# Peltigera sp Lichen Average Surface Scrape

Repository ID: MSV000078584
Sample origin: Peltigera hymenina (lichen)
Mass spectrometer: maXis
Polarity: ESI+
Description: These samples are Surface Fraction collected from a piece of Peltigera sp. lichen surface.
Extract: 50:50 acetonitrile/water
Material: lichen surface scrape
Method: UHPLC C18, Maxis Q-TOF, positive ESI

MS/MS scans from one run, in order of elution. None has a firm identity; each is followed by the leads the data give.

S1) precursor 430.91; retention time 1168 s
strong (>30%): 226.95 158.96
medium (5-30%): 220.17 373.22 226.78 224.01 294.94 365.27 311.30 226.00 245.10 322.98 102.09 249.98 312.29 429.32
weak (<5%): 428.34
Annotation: Reads as inorganic or metal-containing ion. A better scan would help confirm this.

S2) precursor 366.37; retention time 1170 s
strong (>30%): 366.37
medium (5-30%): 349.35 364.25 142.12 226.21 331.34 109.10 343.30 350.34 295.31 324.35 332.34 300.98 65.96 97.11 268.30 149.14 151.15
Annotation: Ion formula probably C24H48NO+.

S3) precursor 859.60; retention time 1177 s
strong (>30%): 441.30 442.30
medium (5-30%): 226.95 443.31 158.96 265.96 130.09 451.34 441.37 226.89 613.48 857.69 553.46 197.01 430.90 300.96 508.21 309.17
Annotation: The ion is C52H84NaO8+. A better scan would help confirm this.

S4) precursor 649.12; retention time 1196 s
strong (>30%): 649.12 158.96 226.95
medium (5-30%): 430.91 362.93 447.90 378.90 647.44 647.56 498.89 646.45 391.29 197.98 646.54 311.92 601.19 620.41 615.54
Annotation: Reads as inorganic or metal-containing ion.
